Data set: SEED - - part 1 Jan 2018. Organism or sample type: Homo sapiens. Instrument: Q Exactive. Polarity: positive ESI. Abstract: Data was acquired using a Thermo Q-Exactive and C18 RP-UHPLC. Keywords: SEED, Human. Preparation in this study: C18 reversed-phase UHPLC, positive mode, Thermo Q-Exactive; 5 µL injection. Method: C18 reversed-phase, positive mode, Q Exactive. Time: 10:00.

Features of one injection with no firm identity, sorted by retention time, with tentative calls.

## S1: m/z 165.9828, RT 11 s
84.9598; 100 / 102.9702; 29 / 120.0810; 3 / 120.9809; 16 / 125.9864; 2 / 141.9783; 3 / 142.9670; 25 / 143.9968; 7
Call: Reads as inorganic or metal-containing ion. Estimated probability 0.80.

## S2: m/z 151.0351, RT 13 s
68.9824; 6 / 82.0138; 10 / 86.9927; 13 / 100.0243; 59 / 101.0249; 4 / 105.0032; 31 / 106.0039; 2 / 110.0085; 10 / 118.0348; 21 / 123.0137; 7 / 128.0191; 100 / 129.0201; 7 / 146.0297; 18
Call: Probably not a sample metabolite as such: magnesium adduct ion, MgC5H7N2O2+. Estimated probability 0.79.

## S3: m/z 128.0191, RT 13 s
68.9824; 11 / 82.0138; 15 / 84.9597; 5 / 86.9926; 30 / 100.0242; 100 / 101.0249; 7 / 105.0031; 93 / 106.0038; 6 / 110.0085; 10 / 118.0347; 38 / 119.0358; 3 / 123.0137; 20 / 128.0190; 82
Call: Probably not a sample metabolite as such: magnesium adduct ion, MgC3H6NO3+. Estimated probability 0.73.

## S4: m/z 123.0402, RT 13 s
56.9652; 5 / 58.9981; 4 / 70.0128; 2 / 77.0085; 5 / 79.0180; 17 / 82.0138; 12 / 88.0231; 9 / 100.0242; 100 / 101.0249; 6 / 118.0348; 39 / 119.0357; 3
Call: Probably not a sample metabolite as such: magnesium adduct ion, MgC4H7N2O+. Estimated probability 0.87.

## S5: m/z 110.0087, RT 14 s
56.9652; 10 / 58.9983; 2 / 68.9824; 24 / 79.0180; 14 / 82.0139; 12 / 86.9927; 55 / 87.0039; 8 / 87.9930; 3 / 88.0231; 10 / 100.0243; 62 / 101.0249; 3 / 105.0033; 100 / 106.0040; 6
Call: Probably not a sample metabolite as such: magnesium adduct ion, MgC3H4NO2+. Estimated probability 0.88.

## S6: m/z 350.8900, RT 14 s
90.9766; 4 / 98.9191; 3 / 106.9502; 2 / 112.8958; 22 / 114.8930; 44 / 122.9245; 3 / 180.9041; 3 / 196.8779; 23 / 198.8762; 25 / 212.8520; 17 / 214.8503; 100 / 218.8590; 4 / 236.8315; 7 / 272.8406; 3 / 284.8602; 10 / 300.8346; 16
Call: Reads as inorganic or metal-containing ion. Estimated probability 0.80.

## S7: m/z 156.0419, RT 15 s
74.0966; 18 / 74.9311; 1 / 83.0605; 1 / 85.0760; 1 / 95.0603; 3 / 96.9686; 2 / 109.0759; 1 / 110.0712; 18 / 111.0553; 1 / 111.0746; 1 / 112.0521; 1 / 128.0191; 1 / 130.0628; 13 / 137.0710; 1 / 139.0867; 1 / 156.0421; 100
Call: Unknown.

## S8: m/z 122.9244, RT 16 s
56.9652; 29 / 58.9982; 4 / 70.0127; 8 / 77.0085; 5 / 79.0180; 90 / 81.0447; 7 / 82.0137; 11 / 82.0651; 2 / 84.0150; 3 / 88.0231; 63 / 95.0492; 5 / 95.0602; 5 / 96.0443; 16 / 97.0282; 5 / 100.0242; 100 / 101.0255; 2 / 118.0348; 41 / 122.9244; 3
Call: Unassigned.

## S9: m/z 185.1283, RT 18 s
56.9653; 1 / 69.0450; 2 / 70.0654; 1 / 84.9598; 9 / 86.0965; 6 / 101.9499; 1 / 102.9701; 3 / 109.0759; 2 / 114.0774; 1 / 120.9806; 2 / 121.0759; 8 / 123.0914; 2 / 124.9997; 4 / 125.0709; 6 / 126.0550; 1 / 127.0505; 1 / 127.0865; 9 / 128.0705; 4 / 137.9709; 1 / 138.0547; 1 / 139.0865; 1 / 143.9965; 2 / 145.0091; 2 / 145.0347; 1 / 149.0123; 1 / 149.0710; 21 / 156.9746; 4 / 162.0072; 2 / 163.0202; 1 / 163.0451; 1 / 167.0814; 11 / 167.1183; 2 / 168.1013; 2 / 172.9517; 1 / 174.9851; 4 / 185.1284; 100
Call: Likely formula C9H16N2O2 ([M+H]+, ion C9H17N2O2+).

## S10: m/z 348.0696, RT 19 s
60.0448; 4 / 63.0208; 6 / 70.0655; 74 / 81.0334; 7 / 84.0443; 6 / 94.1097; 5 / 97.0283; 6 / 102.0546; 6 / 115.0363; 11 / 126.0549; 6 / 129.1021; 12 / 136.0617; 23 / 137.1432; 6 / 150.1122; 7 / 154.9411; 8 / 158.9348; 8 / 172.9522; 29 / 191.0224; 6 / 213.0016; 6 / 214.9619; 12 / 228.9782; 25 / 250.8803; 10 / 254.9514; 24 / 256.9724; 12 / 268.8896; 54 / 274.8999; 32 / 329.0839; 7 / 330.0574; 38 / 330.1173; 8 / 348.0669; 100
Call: By mass alone: 150.1122 C6H16NO3+, 126.0549 C6H8NO2+, 102.0546 C4H8NO2+, 84.0443 C4H6NO+, 70.0655 C4H8N+, 60.0448 C2H6NO+.

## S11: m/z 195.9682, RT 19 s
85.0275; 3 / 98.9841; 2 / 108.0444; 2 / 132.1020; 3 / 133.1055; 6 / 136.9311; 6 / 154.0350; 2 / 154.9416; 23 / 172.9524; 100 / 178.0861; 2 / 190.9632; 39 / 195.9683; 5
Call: Reads as inorganic or metal-containing ion. Estimated probability 0.80.

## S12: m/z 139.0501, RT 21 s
56.9652; 3 / 93.0447; 5 <C5H5N2+ loss of CH2O2> / 98.9842; 4 / 112.0393; 7 <C5H6NO2+ loss of HCN> / 121.0396; 100 <C6H5N2O+ loss of H2O> / 122.0431; 4 / 122.0600; 2 / 139.0501; 14 <C6H7N2O2+ precursor>
Call: [M+H]+ of C6H6N2O2, probably Urocanic acid, O=C(O)C=Cc1cnc[nH]1. Likely class: Azoles. Estimated probability 0.88.
Structure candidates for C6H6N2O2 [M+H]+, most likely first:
  Urocanic acid, O=C(O)C=Cc1cnc[nH]1 88%
  none of these 12%

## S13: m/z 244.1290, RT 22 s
69.0338; 23 <C4H5O+ loss of C6H13N3O3> / 70.0655; 63 <C4H8N+ loss of C6H10N2O4> / 81.0336; 30 <C5H5O+ loss of C5H13N3O3> / 83.0494; 18 <C5H7O+ loss of C5H11N3O3> / 83.0605; 33 <C4H7N2+ loss of C6H11NO4> / 84.0445; 56 <C4H6NO+ loss of C6H12N2O3> / 85.0285; 23 <C4H5O2+ loss of C6H13N3O2> / 95.0492; 18 <C6H7O+ loss of C4H11N3O3> / 97.0283; 20 <C5H5O2+ loss of C5H13N3O2> / 101.0597; 16 <C5H9O2+ loss of C5H9N3O2> / 107.0491; 29 <C7H7O+ loss of C3H11N3O3> / 109.0286; 14 <C6H5O2+ loss of C4H13N3O2> / 109.0649; 24 <C7H9O+ loss of C3H9N3O3> / 111.0441; 19 <C6H7O2+ loss of C4H11N3O2> / 112.0506; 45 <C4H6N3O+ loss of C6H12O3> / 113.0345; 30 <C4H5N2O2+ loss of C6H13NO2> / 114.0914; 23 <C6H12NO+ loss of C4H6N2O3> / 116.0706; 100 <C5H10NO2+ loss of C5H8N2O2> / 121.0648; 15 <C8H9O+ loss of C2H9N3O3> / 125.0233; 75 <C6H5O3+ loss of C4H13N3O> / 128.0706; 13 <C6H10NO2+ loss of C4H8N2O2> / 135.0441; 18 <C8H7O2+ loss of C2H11N3O2> / 137.0597; 43 <C8H9O2+ loss of C2H9N3O2> / 149.0599; 19 <C9H9O2+ loss of CH9N3O2> / 152.0707; 19 <C8H10NO2+ loss of C2H8N2O2> / 153.0545; 16 <C8H9O3+ loss of C2H9N3O> / 167.0703; 26 <C9H11O3+ loss of CH7N3O> / 174.9922; 15 / 179.0697; 21 / 181.0981; 17 <C9H13N2O2+ loss of CH5NO2> / 193.0021; 15 / 208.0971; 15 / 209.0949; 13 / 225.1225; 22 / 226.1212; 91 / 227.1042; 76
Call: [M+H]+ of C10H17N3O4; a weak lead is glutaminylproline, NC(=O)CCC(N)C(=O)N1CCCC1C(=O)O or something close to it. Estimated probability 0.64.
Structure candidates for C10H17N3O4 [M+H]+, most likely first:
  glutaminylproline, NC(=O)CCC(N)C(=O)N1CCCC1C(=O)O 64%
  none of these 36%

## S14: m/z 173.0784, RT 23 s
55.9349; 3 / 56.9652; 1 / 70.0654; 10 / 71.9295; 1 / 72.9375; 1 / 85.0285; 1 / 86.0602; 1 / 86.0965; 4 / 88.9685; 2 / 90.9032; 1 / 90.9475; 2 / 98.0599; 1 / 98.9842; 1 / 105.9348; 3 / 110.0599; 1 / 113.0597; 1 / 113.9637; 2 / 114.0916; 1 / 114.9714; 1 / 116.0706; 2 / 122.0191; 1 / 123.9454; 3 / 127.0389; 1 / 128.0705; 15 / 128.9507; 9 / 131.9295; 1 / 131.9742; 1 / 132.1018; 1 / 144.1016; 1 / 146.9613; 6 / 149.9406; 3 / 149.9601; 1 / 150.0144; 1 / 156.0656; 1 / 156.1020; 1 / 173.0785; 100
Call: Reads as inorganic or metal-containing ion. This scan alone may not settle the call. Estimated probability 0.78.

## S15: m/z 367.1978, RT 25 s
70.0654; 90 <C4H8N+> / 84.0445; 4 / 98.0600; 4 <C5H8NO+> / 116.0708; 9 <C5H10NO2+> / 126.0548; 5 <C6H8NO2+> / 127.0866; 100 <C6H11N2O+> / 128.0901; 4 / 129.1020; 4 / 136.0756; 4 / 155.0815; 74 <C7H11N2O2+> / 173.0921; 4 <C7H13N2O3+ loss of C10H14N2O2> / 206.1386; 5 <C9H20NO4+ loss of C8H7N3O> / 213.1234; 56 <C10H17N2O3+ loss of C7H10N2O2> / 214.1268; 2 / 252.1343; 18 <C12H18N3O3+ loss of C5H9NO2> / 270.1465; 3 / 367.1973; 10 <C17H27N4O5+ precursor>
Call: [M+H]+ of C17H26N4O5; a weak lead is NCC(=O)N1CCCC1C(=O)N1CCCC1C(=O)N1CCCC1C(=O)O or something close to it. Estimated probability 0.65.
Structure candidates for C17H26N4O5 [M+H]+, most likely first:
  NCC(=O)N1CCCC1C(=O)N1CCCC1C(=O)N1CCCC1C(=O)O 65%
  none of these 35%

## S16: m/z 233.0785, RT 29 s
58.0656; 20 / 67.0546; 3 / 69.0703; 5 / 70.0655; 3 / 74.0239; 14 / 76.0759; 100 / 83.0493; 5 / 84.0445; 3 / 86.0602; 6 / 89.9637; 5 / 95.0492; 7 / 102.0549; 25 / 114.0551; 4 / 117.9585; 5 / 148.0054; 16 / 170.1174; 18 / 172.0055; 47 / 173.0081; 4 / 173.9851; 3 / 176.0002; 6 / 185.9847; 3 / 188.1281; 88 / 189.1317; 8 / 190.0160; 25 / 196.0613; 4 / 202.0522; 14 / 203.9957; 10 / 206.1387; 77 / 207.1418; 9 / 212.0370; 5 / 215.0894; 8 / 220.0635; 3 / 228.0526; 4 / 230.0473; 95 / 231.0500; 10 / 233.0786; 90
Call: Ion formula probably C11H14NaO4+. This ion alone may not settle the call. Much of the strong signal is not assigned to this ion.
